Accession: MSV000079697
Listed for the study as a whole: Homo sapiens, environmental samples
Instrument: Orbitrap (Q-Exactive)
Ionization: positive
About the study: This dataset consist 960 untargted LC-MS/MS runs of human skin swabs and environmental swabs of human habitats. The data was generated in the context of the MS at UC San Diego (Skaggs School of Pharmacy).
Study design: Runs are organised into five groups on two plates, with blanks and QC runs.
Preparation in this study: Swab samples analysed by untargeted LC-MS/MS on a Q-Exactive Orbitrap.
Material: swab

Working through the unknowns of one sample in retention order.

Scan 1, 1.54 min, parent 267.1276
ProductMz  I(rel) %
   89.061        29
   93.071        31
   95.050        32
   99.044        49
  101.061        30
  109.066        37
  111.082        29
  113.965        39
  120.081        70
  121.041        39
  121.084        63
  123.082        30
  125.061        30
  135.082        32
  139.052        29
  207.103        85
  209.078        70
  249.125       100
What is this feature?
By mass alone: 120.081 C8H10N+. Often a marker: 120.081 (phenylalanine immonium); isomers are possible.

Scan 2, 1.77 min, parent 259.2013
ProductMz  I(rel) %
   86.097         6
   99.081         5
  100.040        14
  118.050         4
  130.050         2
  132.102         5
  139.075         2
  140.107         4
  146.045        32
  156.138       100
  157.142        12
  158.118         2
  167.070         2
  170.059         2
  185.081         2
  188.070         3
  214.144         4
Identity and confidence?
Ion formula probably C13H27N2O3+. (p = 0.54).
Ranked candidates for C13H26N2O3 [M+H]+: 0.44 2-[3-(hexanoylamino)propyl-dimethylazaniumyl]acetate, CCCCCC(=O)NCCC[N+](C)(C)CC(=O)[O-] | 0.56 not listed
Assigned peaks: 86.097 C5H12N+ | 99.081 C6H11O+ | 100.040 C4H6NO2+ | 118.050 C4H8NO3+ | 132.102 C6H14NO2+ | 156.138 C9H18NO+ | 214.144 C11H20NO3+ loss of C2H7N

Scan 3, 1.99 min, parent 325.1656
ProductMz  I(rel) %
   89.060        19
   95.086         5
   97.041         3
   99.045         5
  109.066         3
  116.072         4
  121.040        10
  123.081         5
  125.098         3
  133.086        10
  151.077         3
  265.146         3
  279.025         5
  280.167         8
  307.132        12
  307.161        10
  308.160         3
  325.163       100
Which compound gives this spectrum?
By mass alone: 99.045 C5H7O2+, 95.086 C7H11+, 89.060 C4H9O2+. Often a marker: 89.060 (polyethylene glycol unit); isomers are possible.

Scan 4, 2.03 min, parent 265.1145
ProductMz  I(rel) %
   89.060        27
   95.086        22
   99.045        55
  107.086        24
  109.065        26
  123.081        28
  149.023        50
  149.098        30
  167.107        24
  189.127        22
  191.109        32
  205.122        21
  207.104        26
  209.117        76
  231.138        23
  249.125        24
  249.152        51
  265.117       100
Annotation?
Ion formula probably C11H18N2NaO4+. Another ion of the same compound would help confirm this.

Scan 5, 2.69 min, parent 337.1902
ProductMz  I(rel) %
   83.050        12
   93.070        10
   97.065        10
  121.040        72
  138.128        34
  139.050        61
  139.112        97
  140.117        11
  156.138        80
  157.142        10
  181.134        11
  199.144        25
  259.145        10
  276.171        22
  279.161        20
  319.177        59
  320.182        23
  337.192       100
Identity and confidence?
Neutral losses: C6H6 to 259.145. Candidate ion formulas, none certain: C21H25N2O2+ (76% of fragment height). If right, neutral C21H24N2O2, [M+H]+. Assuming C21H25N2O2+: main product ions: 259.145 C15H19N2O2+, 199.144 C10H19N2O2+, 181.134 C10H17N2O+, 156.138 C9H18NO+, 139.112 C9H15O+, 139.050 C6H7N2O2+, 138.128 C9H16N+, 121.040 C6H5N2O+, 97.065 C6H9O+, 93.070 C7H9+, 83.050 C5H7O+.

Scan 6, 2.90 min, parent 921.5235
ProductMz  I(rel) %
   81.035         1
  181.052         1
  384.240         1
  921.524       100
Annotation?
Ion formula probably C40H82NaO21+. Another ion of the same compound would help confirm this.

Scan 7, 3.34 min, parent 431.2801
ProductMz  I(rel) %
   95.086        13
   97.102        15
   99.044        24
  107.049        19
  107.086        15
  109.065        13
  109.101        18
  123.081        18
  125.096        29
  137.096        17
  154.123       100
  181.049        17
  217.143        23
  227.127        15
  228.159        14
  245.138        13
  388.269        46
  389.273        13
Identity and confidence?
By mass alone: 109.101 C8H13+, 109.065 C7H9O+, 107.086 C8H11+, 107.049 C7H7O+, 99.044 C5H7O2+, 97.102 C7H13+, 95.086 C7H11+.

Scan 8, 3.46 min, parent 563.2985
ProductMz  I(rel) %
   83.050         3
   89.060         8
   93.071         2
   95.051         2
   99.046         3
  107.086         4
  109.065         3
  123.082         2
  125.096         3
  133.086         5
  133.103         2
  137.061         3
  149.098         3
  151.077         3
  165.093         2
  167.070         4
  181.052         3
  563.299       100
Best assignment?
By mass alone: 109.065 C7H9O+, 107.086 C8H11+, 89.060 C4H9O2+. Often a marker: 89.060 (polyethylene glycol unit); isomers are possible.

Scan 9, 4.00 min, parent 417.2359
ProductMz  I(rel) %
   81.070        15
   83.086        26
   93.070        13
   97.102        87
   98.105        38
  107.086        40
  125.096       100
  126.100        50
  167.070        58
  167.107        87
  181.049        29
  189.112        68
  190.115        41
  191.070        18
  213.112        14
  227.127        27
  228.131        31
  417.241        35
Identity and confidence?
By mass alone: 107.086 C8H11+, 97.102 C7H13+, 93.070 C7H9+, 83.086 C6H11+, 81.070 C6H9+.

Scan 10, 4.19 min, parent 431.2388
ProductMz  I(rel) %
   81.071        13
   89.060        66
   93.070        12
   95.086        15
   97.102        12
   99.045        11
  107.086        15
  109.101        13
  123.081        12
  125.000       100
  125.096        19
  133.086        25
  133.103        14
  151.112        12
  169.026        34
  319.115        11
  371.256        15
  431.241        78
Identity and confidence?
By mass alone: 133.086 C6H13O3+, 109.101 C8H13+, 107.086 C8H11+, 99.045 C5H7O2+, 97.102 C7H13+, 95.086 C7H11+, 93.070 C7H9+, 89.060 C4H9O2+. Often a marker: 133.086 (polyethylene glycol unit), 89.060 (polyethylene glycol unit); isomers are possible.

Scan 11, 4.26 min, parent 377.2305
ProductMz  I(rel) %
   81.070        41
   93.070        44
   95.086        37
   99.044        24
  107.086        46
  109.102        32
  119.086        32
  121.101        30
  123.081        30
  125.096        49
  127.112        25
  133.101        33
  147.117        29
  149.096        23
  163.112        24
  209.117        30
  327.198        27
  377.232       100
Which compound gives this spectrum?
Ion formula probably C22H33O5+. This scan alone may not settle the call. (p = 0.80).
Assigned peaks: 81.070 C6H9+ | 93.070 C7H9+ | 95.086 C7H11+ | 99.044 C5H7O2+ | 107.086 C8H11+ | 109.102 C8H13+ | 119.086 C9H11+ | 121.101 C9H13+ | 127.112 C8H15O+ | 133.101 C10H13+ | 147.117 C11H15+ | 149.096 C10H13O+ | 163.112 C11H15O+ | 209.117 C12H17O3+ | 377.232 precursor

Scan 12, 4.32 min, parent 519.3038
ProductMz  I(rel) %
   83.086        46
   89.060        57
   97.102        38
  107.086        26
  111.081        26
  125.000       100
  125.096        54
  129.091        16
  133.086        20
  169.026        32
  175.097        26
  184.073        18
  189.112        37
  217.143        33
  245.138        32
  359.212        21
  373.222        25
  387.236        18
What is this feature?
By mass alone: 111.081 C7H11O+, 107.086 C8H11+, 97.102 C7H13+, 89.060 C4H9O2+, 83.086 C6H11+. Often a marker: 89.060 (polyethylene glycol unit); isomers are possible.

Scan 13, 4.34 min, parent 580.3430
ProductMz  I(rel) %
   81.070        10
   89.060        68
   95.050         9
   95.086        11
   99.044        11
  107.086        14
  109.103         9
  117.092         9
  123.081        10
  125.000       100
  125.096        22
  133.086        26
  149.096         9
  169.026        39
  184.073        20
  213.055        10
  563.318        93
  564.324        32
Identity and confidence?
Neutral losses: NH3 to 563.318. By mass alone: 107.086 C8H11+, 99.044 C5H7O2+, 95.086 C7H11+, 89.060 C4H9O2+, 81.070 C6H9+. Often a marker: 89.060 (polyethylene glycol unit); isomers are possible.

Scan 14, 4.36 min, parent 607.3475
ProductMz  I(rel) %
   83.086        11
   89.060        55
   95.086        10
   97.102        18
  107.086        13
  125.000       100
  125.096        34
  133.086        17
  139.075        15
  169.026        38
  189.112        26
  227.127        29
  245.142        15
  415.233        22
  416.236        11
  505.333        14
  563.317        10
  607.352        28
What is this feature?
By mass alone: 133.086 C6H13O3+, 107.086 C8H11+, 97.102 C7H13+, 95.086 C7H11+, 89.060 C4H9O2+, 83.086 C6H11+. Often a marker: 133.086 (polyethylene glycol unit), 89.060 (polyethylene glycol unit); isomers are possible.

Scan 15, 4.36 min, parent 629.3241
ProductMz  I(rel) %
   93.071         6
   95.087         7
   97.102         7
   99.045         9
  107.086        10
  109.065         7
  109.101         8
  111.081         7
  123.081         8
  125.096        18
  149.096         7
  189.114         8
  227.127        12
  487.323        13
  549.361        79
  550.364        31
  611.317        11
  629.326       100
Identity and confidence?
Neutral losses: HPO3 to 549.361. Candidate ion formulas, none certain: C35H50O8P+ (88% of fragment height). If right, neutral C35H49O8P, [M+H]+. Assuming C35H50O8P+: peaks explained: 611.317 C35H48O7P+, 549.361 C35H49O5+, 487.323 C33H43O3+, 227.127 C12H19O4+, 149.096 C10H13O+, 111.081 C7H11O+, 109.101 C8H13+, 109.065 C7H9O+, 107.086 C8H11+, 99.045 C5H7O2+, 97.102 C7H13+, 93.071 C7H9+.

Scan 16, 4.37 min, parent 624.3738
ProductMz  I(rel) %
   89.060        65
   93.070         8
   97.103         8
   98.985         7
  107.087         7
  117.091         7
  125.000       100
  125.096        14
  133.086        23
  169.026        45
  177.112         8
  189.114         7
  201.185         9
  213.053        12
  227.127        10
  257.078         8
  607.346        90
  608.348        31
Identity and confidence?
By mass alone: 133.086 C6H13O3+, 117.091 C6H13O2+, 93.070 C7H9+, 89.060 C4H9O2+. Often a marker: 133.086 (polyethylene glycol unit), 89.060 (polyethylene glycol unit); isomers are possible. Candidate ion formulas, none certain: C31H55NNaO10+ (81% of fragment height).

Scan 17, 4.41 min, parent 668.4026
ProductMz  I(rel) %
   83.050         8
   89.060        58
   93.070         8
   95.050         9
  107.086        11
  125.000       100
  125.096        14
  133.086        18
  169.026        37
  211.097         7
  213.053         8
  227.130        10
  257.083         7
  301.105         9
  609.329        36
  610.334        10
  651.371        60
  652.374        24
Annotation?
Neutral losses: C3H9N to 609.329. By mass alone: 107.086 C8H11+, 95.050 C6H7O+, 93.070 C7H9+, 89.060 C4H9O2+, 83.050 C5H7O+. Often a marker: 89.060 (polyethylene glycol unit); isomers are possible.

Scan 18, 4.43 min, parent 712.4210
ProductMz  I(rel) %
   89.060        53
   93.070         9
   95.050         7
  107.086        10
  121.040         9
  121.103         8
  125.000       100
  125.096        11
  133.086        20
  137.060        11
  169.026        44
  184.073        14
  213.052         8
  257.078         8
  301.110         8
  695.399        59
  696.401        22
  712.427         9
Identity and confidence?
By mass alone: 107.086 C8H11+, 93.070 C7H9+, 89.060 C4H9O2+. Often a marker: 89.060 (polyethylene glycol unit); isomers are possible.

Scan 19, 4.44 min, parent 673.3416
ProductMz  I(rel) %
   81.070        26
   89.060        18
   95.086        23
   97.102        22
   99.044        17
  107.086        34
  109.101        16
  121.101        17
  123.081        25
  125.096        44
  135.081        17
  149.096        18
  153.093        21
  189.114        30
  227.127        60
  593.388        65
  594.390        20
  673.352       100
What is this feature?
Neutral losses: SO3 to 593.388. By mass alone: 135.081 C9H11O+, 121.101 C9H13+, 109.101 C8H13+, 107.086 C8H11+, 99.044 C5H7O2+, 97.102 C7H13+, 95.086 C7H11+, 89.060 C4H9O2+, 81.070 C6H9+. Often a marker: 89.060 (polyethylene glycol unit); isomers are possible.

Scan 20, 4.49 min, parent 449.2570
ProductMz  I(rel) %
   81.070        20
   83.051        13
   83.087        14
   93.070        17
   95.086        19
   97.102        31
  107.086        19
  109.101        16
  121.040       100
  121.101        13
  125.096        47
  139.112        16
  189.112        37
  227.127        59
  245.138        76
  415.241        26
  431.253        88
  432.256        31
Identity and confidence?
By mass alone: 121.101 C9H13+, 109.101 C8H13+, 107.086 C8H11+, 97.102 C7H13+, 95.086 C7H11+, 93.070 C7H9+, 81.070 C6H9+.

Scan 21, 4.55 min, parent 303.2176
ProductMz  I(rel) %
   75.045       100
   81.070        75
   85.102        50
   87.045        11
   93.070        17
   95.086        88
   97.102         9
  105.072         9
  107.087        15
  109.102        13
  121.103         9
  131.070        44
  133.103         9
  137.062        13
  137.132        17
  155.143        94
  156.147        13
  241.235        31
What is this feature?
Ion formula probably C16H31O5+. (p = 0.63).
Assigned peaks: 75.045 C3H7O2+ | 81.070 C6H9+ | 85.102 C6H13+ | 87.045 C4H7O2+ | 93.070 C7H9+ | 95.086 C7H11+ | 97.102 C7H13+ | 109.102 C8H13+ | 131.070 C6H11O3+ | 137.132 C10H17+ | 155.143 C10H19O+

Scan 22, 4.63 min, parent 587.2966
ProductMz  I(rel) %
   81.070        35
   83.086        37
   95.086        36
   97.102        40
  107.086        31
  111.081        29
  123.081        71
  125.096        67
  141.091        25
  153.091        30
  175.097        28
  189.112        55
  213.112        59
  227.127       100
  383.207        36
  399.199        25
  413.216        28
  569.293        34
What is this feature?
By mass alone: 111.081 C7H11O+, 107.086 C8H11+, 97.102 C7H13+, 95.086 C7H11+, 83.086 C6H11+, 81.070 C6H9+. Candidate ion formulas, none certain: C29H48O10P+ (91% of fragment height).

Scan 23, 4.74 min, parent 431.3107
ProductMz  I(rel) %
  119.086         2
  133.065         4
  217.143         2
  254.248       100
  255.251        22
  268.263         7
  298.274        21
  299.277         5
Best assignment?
C22H43N2O6+; most likely C22H42N2O6 as [M+H]+. No structure assigned. This scan alone may not settle the call. (p = 0.80).
Ranked candidates for C22H42N2O6 [M+H]+: 0.33 CCCCCCCCCCCCCC(=O)N(CCO)CCN(CC(=O)O)CC(=O)O | 0.67 not listed
Assigned peaks: 133.065 C9H9O+ | 254.248 C16H32NO+ | 268.263 C17H34NO+ | 298.274 C18H36NO2+

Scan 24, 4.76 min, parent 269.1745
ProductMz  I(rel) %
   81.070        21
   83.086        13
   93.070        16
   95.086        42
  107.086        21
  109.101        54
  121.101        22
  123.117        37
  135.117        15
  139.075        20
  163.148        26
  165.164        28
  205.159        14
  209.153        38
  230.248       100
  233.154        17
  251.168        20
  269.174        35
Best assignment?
The ion is C15H25O4+. (p = 1.00).
Assigned peaks: 81.070 C6H9+ | 83.086 C6H11+ | 93.070 C7H9+ | 95.086 C7H11+ | 107.086 C8H11+ | 109.101 C8H13+ | 121.101 C9H13+ | 123.117 C9H15+ | 135.117 C10H15+ | 139.075 C8H11O2+ | 163.148 C12H19+ | 165.164 C12H21+ | 205.159 C14H21O+ loss of CH2O2 + H2O | 209.153 C13H21O2+ loss of C2H4O2 | 233.154 C15H21O2+ loss of 2 H2O | 269.174 precursor

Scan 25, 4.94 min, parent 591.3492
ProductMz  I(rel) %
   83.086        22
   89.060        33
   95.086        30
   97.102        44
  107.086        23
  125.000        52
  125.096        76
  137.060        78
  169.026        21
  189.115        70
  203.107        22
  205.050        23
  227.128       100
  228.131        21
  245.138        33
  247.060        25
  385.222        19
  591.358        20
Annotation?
C26H56O12P+; most likely C26H55O12P as [M+H]+. No structure assigned. This scan alone may not settle the call. (p = 0.71).
Ranked candidates for C26H55O12P [M+H]+: 0.11 CCCCCCCCCCOCCOCCOCCOCCOCCOCCOCCOCCOP(=O)(O)O (in silico) | 0.89 not listed
Assigned peaks: 83.086 C6H11+ | 89.060 C4H9O2+ | 95.086 C7H11+ | 97.102 C7H13+ | 107.086 C8H11+ | 125.000 C2H6O4P+ | 137.060 C8H9O2+ | 169.026 C4H10O5P+ | 203.107 C13H15O2+ | 205.050 C11H9O4+ | 227.128 C12H19O4+ | 245.138 C12H21O5+ | 247.060 C13H11O5+ | 591.358 precursor
